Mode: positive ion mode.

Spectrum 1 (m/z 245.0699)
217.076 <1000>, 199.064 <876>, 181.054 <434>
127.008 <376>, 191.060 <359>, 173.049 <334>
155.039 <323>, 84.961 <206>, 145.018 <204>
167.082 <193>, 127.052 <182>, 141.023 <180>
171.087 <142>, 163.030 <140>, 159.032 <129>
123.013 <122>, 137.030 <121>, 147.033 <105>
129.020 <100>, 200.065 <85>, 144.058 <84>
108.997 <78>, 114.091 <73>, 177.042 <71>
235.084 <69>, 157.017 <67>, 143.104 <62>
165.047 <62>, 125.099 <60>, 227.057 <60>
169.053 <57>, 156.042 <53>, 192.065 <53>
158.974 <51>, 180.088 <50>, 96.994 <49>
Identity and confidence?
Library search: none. Ranked ion formulas (unconfirmed): C8H13N4O3S+ (92% of fragment height); C7H19O5P2+ (85% of fragment height). If right, neutral C8H12N4O3S, [M+H]+. Under C8H13N4O3S+: main product ions: 217.076 C7H13N4O2S+, 199.064 C7H11N4OS+, 191.060 C5H11N4O2S+, 181.054 C7H9N4S+, 177.042 C7H5N4O2+, 173.049 C5H9N4OS+, 171.087 C6H11N4O2+, 169.053 C6H9N4S+, 167.082 C8H11N2O2+, 157.017 C4H5N4OS+, 155.039 C5H7N4S+, 144.058 C5H10N3S+, 141.023 C4H5N4S+, 127.052 C5H7N2O2+, 123.013 C3H7O3S+, 114.091 C6H12NO+, 108.997 C2H5O3S+. Precursor loses CO to 217.076, CH2O2 to 199.064, CH2O2 + H2O to 181.054. Retention 72 s.

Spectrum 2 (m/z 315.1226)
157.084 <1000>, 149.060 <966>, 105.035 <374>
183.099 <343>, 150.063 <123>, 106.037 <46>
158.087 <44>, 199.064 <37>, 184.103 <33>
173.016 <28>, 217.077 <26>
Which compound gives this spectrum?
Best ion formula, uncertain: C18H19O5+. This scan alone may not settle the call. Much of the strong signal is not assigned to this ion. Retention 72 s.

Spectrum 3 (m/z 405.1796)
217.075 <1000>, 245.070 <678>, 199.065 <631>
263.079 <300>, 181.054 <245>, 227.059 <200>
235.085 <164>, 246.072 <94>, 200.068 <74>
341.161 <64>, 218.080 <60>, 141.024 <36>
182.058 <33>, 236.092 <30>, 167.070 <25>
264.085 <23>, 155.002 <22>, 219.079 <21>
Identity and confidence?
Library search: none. Ranked ion formulas (unconfirmed): C16H29N4O6S+ (100% of fragment height). Retention 75 s.

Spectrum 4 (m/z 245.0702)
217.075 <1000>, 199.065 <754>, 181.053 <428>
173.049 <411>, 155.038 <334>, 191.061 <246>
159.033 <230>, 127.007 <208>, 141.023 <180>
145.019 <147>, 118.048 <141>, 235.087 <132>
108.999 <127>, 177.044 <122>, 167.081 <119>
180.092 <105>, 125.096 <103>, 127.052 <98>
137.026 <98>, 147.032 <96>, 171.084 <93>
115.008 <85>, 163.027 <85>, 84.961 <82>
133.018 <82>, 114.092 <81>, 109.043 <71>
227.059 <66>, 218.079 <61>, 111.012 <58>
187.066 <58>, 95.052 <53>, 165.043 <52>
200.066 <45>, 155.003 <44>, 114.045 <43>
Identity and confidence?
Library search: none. Ranked ion formulas (unconfirmed): C8H13N4O3S+ (93% of fragment height). If right, neutral C8H12N4O3S, [M+H]+. Under C8H13N4O3S+: main product ions: 227.059 C8H11N4O2S+, 217.075 C7H13N4O2S+, 199.065 C7H11N4OS+, 191.061 C5H11N4O2S+, 187.066 C6H11N4OS+, 177.044 C4H9N4O2S+, 173.049 C5H9N4OS+, 167.081 C8H11N2O2+, 159.033 C4H7N4OS+, 155.038 C5H7N4S+, 155.003 C4H3N4OS+, 141.023 C4H5N4S+, 127.052 C5H7N2O2+, 114.092 C6H12NO+, 111.012 C2H7O3S+, 109.043 C2H9N2OS+. Precursor loses CO to 217.075, CH2O2 to 199.065, CH2O2 + H2O to 181.053. Retention 76 s.

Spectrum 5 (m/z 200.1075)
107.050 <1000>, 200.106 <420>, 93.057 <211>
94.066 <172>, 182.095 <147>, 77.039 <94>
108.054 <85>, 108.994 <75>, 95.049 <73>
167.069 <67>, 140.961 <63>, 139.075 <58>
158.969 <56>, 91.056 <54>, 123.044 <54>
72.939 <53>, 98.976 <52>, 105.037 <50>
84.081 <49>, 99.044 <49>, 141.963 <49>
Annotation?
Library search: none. Ranked ion formulas (unconfirmed): C13H14NO+ (47% of fragment height). If right, neutral C13H13NO, [M+H]+. Under C13H14NO+: fragments: 107.050 C7H7O+, 95.049 C6H7O+, 94.066 C6H8N+, 91.056 C7H7+, 84.081 C5H10N+, 77.039 C6H5+. Retention 79 s.

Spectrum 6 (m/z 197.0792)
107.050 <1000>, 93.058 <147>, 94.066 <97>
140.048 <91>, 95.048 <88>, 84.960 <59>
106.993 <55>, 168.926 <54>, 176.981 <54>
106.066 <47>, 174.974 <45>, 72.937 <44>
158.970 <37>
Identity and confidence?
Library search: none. Ranked ion formulas (unconfirmed): C10H13O4+ (39% of fragment height). By mass alone: 94.066 C6H8N+. Retention 85 s.

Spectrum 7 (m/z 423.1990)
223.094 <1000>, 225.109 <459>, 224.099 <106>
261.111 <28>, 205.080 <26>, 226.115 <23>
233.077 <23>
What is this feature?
Best ion formula, uncertain: C20H32NaO8+. (p = 0.70). Retention 121 s.
Fragment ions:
- m/z 223.094 C10H16NaO4+
- m/z 225.109 C10H18NaO4+ loss of C10H14O4

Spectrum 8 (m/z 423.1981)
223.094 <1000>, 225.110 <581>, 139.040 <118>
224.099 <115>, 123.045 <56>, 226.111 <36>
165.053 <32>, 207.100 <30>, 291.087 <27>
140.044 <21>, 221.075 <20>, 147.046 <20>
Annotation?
Best ion formula, uncertain: C20H32NaO8+. (p = 0.86). Retention 129 s.
Fragment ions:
- m/z 123.045 C7H7O2+
- m/z 139.040 C7H7O3+
- m/z 223.094 C10H16NaO4+
- m/z 225.110 C10H18NaO4+ loss of C10H14O4

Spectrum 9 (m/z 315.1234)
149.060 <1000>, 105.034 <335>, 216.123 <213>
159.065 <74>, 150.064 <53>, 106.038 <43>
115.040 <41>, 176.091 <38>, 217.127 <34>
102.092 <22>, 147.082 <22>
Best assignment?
Tentatively Diethylene glycol dibenzoate, O=C(OCCOCCOC(=O)c1ccccc1)c1ccccc1 (C18H18O5, [M+H]+). (p = 0.64). Retention 132 s.
Possible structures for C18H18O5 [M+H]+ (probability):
- Diethylene glycol dibenzoate, O=C(OCCOCCOC(=O)c1ccccc1)c1ccccc1 (0.64)
- something else (0.36)
Fragment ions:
- m/z 105.034 C7H5O+
- m/z 115.040 C5H7O3+
- m/z 149.060 C9H9O2+ loss of C9H10O3
- m/z 159.065 C7H11O4+ loss of C11H8O

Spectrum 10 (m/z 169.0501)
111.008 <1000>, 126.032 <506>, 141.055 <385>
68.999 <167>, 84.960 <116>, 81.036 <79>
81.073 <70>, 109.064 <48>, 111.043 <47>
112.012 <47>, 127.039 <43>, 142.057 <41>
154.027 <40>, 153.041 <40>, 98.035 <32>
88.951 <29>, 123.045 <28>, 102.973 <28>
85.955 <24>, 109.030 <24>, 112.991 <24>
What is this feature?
Tentatively 2,6-Dimethoxyquinone, COC1=CC(=O)C=C(OC)C1=O (C8H8O4, [M+H]+). (p = 0.60). Retention 133 s.
Possible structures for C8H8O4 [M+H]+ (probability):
- 2,6-Dimethoxyquinone, COC1=CC(=O)C=C(OC)C1=O (0.60)
- 2,5-Dimethoxy-1,4-benzoquinone, COC1=CC(=O)C(OC)=CC1=O (0.14)
- 4,5-dimethoxycyclohexa-3,5-diene-1,2-dione, COC1=CC(=O)C(=O)C=C1OC (0.05)
- 3,5-dimethoxycyclohexa-3,5-diene-1,2-dione, COC1=CC(=O)C(=O)C(OC)=C1 (0.04)
- something else (0.17)
Fragment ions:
- m/z 68.999 C3HO2+ loss of C5H8O2
- m/z 81.036 C5H5O+ loss of C3H4O3
- m/z 111.008 C5H3O3+ loss of C3H6O
- m/z 111.043 C6H7O2+ loss of C2H2O2
- m/z 127.039 C6H7O3+ loss of C2H2O
- m/z 141.055 C7H9O3+ loss of CO

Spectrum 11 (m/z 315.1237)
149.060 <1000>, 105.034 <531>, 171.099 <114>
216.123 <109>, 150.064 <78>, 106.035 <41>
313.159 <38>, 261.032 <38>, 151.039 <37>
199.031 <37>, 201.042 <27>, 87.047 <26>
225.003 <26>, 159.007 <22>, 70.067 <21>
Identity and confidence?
[M+H]+ of C18H18O5, probably Diethylene glycol dibenzoate, O=C(OCCOCCOC(=O)c1ccccc1)c1ccccc1. This scan alone may not settle the call. (p = 0.81). Retention 139 s.
Possible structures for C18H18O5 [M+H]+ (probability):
- Diethylene glycol dibenzoate, O=C(OCCOCCOC(=O)c1ccccc1)c1ccccc1 (0.81)
- something else (0.19)
Fragment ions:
- m/z 105.034 C7H5O+ benzoyl
- m/z 149.060 C9H9O2+ (*CCOC(=O)c1ccccc1)

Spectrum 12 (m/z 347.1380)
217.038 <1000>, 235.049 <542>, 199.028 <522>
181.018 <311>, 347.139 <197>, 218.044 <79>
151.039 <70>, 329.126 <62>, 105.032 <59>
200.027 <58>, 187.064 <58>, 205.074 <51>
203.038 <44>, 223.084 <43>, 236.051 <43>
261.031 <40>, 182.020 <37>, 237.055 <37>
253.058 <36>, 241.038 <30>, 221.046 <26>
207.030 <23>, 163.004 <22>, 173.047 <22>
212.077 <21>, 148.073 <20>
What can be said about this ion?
Likely metal adduct ion. (p = 0.68). Retention 141 s.

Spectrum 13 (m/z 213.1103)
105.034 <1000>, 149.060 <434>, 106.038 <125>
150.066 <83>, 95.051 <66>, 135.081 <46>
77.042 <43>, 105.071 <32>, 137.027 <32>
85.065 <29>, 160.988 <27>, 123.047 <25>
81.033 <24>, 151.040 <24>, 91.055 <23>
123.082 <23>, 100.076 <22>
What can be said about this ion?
Best ion formula, uncertain: C11H17O4+. This scan alone may not settle the call. (p = 0.80). Retention 143 s.
Possible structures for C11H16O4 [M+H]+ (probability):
- 4-(3-hydroxypropyl)-2,6-dimethoxyphenol, COc1cc(CCCO)cc(OC)c1O (0.08)
- 2-[2-hydroxyethoxy(phenyl)methoxy]ethanol, OCCOC(OCCO)c1ccccc1 (0.03)
- something else (0.89)
Fragment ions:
- m/z 95.051 C6H7O+ loss of C5H10O3
- m/z 105.034 C7H5O+ loss of C4H12O3
- m/z 135.081 C9H11O+ loss of C2H6O3
- m/z 149.060 C9H9O2+ loss of C2H8O2

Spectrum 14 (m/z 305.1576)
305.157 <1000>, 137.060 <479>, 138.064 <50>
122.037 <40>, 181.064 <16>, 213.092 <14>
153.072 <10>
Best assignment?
[M+Na]+ of C12H26O7, probably Hexaethylene glycol, OCCOCCOCCOCCOCCOCCO. This ion alone may not settle the call. (p = 0.80). Retention 150 s.
Fragment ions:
- m/z 137.060 C8H9O2+ loss of C4H17NaO5
- m/z 305.157 C12H26NaO7+ (precursor)

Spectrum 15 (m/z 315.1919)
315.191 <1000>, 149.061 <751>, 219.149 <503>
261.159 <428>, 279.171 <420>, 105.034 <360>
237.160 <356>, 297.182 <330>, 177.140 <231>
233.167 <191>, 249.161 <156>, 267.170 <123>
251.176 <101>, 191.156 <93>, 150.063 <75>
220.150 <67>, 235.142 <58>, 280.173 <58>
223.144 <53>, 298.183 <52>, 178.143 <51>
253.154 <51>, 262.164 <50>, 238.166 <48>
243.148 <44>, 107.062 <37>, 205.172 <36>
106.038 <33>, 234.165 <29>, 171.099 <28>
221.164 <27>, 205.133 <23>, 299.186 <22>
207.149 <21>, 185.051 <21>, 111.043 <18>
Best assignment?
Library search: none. Ranked ion formulas (unconfirmed): C15H27N2O5+ (92% of fragment height). If right, neutral C15H26N2O5, [M+H]+. Under C15H27N2O5+: fragments: 297.182 C15H25N2O4+, 279.171 C15H23N2O3+, 267.170 C14H23N2O3+, 261.159 C15H21N2O2+, 253.154 C13H21N2O3+, 251.176 C14H23N2O2+, 249.161 C14H21N2O2+, 243.148 C15H19N2O+, 237.160 C13H21N2O2+, 233.167 C14H21N2O+, 223.144 C12H19N2O2+, 219.149 C13H19N2O+, 205.172 C13H21N2+, 191.156 C12H19N2+, 177.140 C11H17N2+, 149.061 C9H9O2+, 107.062 C6H7N2+, 105.034 C7H5O+. Precursor loses H2O to 297.182, 2 H2O to 279.171, 3 H2O to 261.159, CH2O2 + H2O to 251.176. Retention 150 s.

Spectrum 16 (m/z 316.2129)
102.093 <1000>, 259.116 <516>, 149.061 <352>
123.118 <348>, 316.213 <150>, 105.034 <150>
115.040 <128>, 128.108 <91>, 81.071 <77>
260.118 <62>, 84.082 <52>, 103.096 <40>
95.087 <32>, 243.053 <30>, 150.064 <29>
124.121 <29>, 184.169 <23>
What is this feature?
Likely formula C16H29NO5 ([M+H]+, ion C16H30NO5+). Class: Fatty Acyls. (p = 0.87). Retention 158 s.
Possible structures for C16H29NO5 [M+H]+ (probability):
- COC(=O)CCC(=O)OCCN1C(C)(C)CC(O)CC1(C)C (0.21)
- COC(=O)CCC(=O)OC1CC(C)(C)N(CCO)C(C)(C)C1 (in silico) (0.06)
- something else (0.73)
Fragment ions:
- m/z 81.071 C6H9+
- m/z 84.082 C5H10N+
- m/z 102.093 C5H12NO+
- m/z 105.034 C7H5O+
- m/z 115.040 C5H7O3+
- m/z 123.118 C9H15+ loss of C7H15NO5
- m/z 128.108 C7H14NO+ loss of C9H16O4
- m/z 149.061 C9H9O2+ loss of C7H21NO3
- m/z 316.213 C16H30NO5+ (precursor)

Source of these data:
Instrument: maXis
Material: swab
Project: International Space Station Swab Testing - Maxis
Keywords: International Space Station, ISS, Swabs, Test
